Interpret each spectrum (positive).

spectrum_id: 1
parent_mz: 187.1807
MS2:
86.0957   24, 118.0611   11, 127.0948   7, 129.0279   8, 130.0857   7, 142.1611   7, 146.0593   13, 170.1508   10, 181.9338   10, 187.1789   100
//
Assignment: C10H23N2O+; most likely C10H22N2O as [M+H]+. No structure assigned. Elutes at 1.9 min.

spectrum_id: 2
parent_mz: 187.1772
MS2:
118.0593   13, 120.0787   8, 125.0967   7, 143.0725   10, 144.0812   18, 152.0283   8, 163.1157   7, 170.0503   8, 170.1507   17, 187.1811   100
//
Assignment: Precursor loses NH3 to 170.1507. Elutes at 1.9 min.

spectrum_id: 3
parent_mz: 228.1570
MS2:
86.0963   22 <C5H12N+>, 116.0694   100 <C5H10NO2+>, 128.0712   13, 210.1116   4, 228.1554   11 <C12H22NO3+ precursor>
//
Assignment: C12H22NO3+; most likely C12H21NO3 as [M+H]+. No structure assigned. A better scan would help confirm this. (p = 0.79). Elutes at 1.9 min.

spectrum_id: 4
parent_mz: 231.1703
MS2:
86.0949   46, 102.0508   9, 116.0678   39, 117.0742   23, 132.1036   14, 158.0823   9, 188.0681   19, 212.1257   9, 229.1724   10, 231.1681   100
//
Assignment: C11H23N2O3+; most likely C11H22N2O3 as [M+H]+. No structure assigned. Elutes at 2.0 min.

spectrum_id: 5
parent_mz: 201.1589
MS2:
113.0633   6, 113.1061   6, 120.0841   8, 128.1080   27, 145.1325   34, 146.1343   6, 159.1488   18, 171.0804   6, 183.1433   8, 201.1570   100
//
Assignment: C10H21N2O2+; most likely C10H20N2O2 as [M+H]+. No structure assigned. Elutes at 2.0 min.

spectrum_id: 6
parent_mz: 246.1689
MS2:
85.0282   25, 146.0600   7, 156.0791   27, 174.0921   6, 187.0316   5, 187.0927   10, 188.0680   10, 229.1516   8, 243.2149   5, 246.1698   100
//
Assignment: Composition C12H24NO4+; not identified further. A better scan would help confirm this. Elutes at 2.0 min.

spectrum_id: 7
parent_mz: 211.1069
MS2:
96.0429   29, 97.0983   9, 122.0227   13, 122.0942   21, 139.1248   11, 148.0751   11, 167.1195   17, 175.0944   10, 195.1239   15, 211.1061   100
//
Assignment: C10H15N2O3+; most likely C10H14N2O3 as [M+H]+. No structure assigned. Elutes at 2.0 min.

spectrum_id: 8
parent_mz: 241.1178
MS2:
84.0823   21, 108.0426   9 <C6H6NO+>, 130.0827   26, 134.0954   100 <C9H12N+>, 135.0990   10, 184.0706   8, 197.1266   90 <C10H17N2O2+ loss of CO2>, 198.1280   18, 210.1217   9, 241.1184   32 <C11H17N2O4+ precursor>
//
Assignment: C11H17N2O4+; most likely C11H16N2O4 as [M+H]+. No structure assigned. A better scan would help confirm this. (p = 0.85). Elutes at 2.0 min.
Chance of each structure for C11H16N2O4 [M+H]+: NC(CCCCn1cccc1C(=O)O)C(=O)O (in silico) (11%) | other (89%)

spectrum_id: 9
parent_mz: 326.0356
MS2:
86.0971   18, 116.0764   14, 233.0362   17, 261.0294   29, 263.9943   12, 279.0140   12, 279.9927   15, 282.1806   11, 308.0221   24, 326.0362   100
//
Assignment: Tentative composition C11H12N5O3S2+. A better scan would help confirm this. Elutes at 2.1 min.

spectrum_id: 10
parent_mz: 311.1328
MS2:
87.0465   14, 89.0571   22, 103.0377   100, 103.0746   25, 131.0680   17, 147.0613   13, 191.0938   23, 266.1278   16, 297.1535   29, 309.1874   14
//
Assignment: Tentative composition C12H23O9+. Elutes at 2.2 min.

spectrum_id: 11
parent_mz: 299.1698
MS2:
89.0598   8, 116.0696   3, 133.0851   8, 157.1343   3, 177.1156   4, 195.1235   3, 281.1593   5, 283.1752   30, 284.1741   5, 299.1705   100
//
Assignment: Ranked ion formulas (unconfirmed): C12H27O8+ 0.63; C13H23N4O4+ 0.22. If right, neutral C12H26O8, [M+H]+. If C12H27O8+: peaks explained: 281.1593 C12H25O7+, 133.0851 C6H13O3+, 89.0598 C4H9O2+. Precursor loses H2O to 281.1593. Elutes at 2.2 min.

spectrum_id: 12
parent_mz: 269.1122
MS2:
134.0956   65 <C9H12N+>, 136.0775   12, 161.1061   21 <C10H13N2+>, 178.0870   100, 179.0848   11, 197.1288   11 <C10H17N2O2+ loss of C2O3>, 205.0958   50 <C11H13N2O2+ loss of CH2O2 + H2O>, 223.1138   16, 225.1213   13 <C11H17N2O3+ loss of CO2>, 267.1699   16
//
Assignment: C12H17N2O5+; most likely C12H16N2O5 as [M+H]+. No structure assigned. A better scan would help confirm this. (p = 0.92). Elutes at 2.2 min.
Chance of each structure for C12H16N2O5 [M+H]+: NC(CCCCn1c(C=O)ccc1C(=O)O)C(=O)O (in silico) (17%) | other (83%)

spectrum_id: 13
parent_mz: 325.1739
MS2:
116.0691   6 <C5H10NO2+>, 148.0616   6, 161.1065   8 <C10H13N2+>, 207.1130   39 <C11H15N2O2+>, 209.1117   5 <C7H17N2O5+>, 220.1161   18 <C9H18NO5+>, 225.1210   6 <C11H17N2O3+>, 227.1296   9, 249.1689   5, 325.1733   100 <C16H25N2O5+ precursor>
//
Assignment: Tentative composition C16H25N2O5+. A better scan would help confirm this. (p = 0.73). Elutes at 2.2 min.

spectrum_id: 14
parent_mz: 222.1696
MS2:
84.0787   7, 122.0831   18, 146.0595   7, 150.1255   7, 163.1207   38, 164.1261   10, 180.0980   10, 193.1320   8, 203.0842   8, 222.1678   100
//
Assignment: No confident match or formula. Elutes at 2.3 min.

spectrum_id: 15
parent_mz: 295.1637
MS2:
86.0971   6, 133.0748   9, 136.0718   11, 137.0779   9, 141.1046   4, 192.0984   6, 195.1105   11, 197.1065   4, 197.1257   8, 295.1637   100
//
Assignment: Composition C15H23N2O4+; not identified further. A better scan would help confirm this. Elutes at 2.3 min.

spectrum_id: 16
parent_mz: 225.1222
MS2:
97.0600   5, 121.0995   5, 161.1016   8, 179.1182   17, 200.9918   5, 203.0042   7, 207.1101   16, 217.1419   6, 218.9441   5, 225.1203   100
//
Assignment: Tentative composition C11H17N2O3+. Elutes at 2.3 min.

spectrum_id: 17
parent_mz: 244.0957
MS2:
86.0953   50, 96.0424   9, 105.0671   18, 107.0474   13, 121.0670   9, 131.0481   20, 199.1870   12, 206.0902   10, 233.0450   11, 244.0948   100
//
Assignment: Composition C14H14NO3+; not identified further. A better scan would help confirm this. Elutes at 2.3 min.

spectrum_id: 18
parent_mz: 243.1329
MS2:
84.0439   36 <C4H6NO+>, 86.0952   100 <C5H12N+>, 95.0863   15 <C7H11+>, 102.0931   15, 123.1150   14 <C9H15+>, 132.1029   32, 138.0892   12 <C8H12NO+>, 197.1274   47 <C10H17N2O2+ loss of CH2O2>, 226.1334   49, 243.1337   93 <C11H19N2O4+ precursor>
//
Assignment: C11H19N2O4+; most likely C11H18N2O4 as [M+H]+. No structure assigned. (p = 0.81). Elutes at 2.4 min.
Chance of each structure for C11H18N2O4 [M+H]+: Pyroglutamylleucine, CC(C)CC(NC(=O)C1CCC(=O)N1)C(=O)O (11%) | PyroglutamylIsoleucine, CCC(C)C(NC(=O)C1CCC(=O)N1)C(=O)O (5%) | other (84%)

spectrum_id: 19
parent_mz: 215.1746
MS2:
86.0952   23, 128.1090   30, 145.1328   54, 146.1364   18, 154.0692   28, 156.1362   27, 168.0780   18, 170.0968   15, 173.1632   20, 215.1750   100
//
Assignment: C11H23N2O2+; most likely C11H22N2O2 as [M+H]+. No structure assigned. Elutes at 2.4 min.

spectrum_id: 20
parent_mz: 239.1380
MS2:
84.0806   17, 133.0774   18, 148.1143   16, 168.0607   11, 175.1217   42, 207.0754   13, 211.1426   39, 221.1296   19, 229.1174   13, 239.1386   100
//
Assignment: C12H19N2O3+; most likely C12H18N2O3 as [M+H]+. No structure assigned. Elutes at 2.4 min.

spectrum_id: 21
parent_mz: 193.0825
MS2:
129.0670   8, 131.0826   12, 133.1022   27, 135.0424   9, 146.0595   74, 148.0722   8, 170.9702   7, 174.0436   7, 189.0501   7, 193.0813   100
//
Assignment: Tentative composition C9H14NaO3+. This ion alone may not settle the call. Elutes at 2.5 min.

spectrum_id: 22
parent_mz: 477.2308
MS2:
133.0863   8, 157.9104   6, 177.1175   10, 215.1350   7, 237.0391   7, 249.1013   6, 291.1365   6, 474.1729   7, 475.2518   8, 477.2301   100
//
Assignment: Tentative composition C20H38NaO11+. This ion alone may not settle the call. Elutes at 2.6 min.

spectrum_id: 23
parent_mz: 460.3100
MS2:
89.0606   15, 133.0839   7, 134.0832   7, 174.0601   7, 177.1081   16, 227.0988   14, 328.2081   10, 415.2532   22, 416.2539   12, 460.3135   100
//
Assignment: Precursor loses C2H7N to 415.2532. Elutes at 2.6 min.

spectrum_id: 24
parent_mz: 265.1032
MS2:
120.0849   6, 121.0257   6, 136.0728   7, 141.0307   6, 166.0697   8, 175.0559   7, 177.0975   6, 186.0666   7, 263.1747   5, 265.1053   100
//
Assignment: Composition C12H18NaO5+; not identified further. This ion alone may not settle the call. Elutes at 2.7 min.

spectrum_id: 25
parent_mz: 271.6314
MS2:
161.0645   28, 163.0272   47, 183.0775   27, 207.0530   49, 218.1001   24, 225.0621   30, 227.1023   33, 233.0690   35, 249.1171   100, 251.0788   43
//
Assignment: No confident match or formula. Elutes at 2.8 min.

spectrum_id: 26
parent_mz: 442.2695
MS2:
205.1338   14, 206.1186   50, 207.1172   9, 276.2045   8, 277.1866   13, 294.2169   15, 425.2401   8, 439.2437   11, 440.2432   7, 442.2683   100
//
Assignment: C25H36N3O4+; most likely C25H35N3O4 as [M+H]+. No structure assigned. Elutes at 2.8 min.

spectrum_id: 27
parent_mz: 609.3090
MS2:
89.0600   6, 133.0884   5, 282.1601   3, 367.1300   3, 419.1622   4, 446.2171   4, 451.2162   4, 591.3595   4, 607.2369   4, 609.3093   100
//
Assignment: Composition C26H50NaO14+; not identified further. This ion alone may not settle the call. Elutes at 2.9 min.

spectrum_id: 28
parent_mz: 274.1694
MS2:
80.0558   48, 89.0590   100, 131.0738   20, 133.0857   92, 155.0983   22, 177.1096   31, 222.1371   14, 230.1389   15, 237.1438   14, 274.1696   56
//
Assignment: Not annotated. Elutes at 2.9 min.

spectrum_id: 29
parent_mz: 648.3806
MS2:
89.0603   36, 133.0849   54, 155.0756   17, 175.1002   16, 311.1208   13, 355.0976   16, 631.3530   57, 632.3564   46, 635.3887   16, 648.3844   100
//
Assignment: Precursor loses NH3 to 631.3530. Low-mass fragments fit 89.0603 C4H9O2+. Possible markers: 89.0603 (polyethylene glycol unit). Elutes at 2.9 min.

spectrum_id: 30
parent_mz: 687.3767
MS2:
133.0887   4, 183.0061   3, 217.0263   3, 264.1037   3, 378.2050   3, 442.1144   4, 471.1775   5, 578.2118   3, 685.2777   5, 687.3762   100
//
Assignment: Tentative composition C29H60NaO16+. This ion alone may not settle the call. Elutes at 2.9 min.

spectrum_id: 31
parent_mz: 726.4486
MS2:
87.0421   9, 89.0594   18 <C4H9O2+>, 101.0611   11, 133.0858   38 <C6H13O3+>, 156.0483   8 <C3H10NO6+>, 177.1103   14 <C8H17O4+>, 233.1477   9, 709.4178   31 <C31H65O17+ loss of NH3>, 710.4318   18, 726.4487   100 <C31H68NO17+ precursor>
//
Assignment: Tentative composition C31H68NO17+. A better scan would help confirm this. (p = 0.79). Elutes at 3.0 min.

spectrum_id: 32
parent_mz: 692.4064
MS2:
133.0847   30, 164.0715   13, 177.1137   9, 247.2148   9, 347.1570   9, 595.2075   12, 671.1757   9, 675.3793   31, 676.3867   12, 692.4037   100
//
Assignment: Composition C30H62NO16+; not identified further. A better scan would help confirm this. Elutes at 3.0 min.

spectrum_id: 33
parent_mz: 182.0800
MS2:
86.0974   6, 136.0735   46, 137.0820   7, 139.9497   7, 147.0438   6 <C9H7O2+ loss of H2O + NH3>, 148.0563   6, 158.9745   6, 161.1021   15, 164.0701   100 <C9H10NO2+ loss of H2O>, 182.0822   21 <C9H12NO3+ precursor>
//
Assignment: C9H12NO3+; most likely C9H11NO3 as [M+H]+. No structure assigned. A better scan would help confirm this. (p = 0.81). Elutes at 3.0 min.
Chance of each structure for C9H11NO3 [M+H]+: Tyrosine, NC(Cc1ccc(O)cc1)C(=O)O (12%) | other (88%)

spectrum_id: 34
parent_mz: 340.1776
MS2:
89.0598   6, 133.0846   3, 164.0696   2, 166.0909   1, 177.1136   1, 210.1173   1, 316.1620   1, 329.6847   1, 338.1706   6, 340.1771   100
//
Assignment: Low-mass fragments fit 89.0598 C4H9O2+. Possible markers: 89.0598 (polyethylene glycol unit). Elutes at 3.0 min.

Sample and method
Organism: Homo sapiens
Mass spectrometer: maXis impact HD
Material: stool (fecal swab)
Extract: 90% ethanol-water
Method: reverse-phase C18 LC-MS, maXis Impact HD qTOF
Dataset: American Gut Phase 1 - Metabolomics
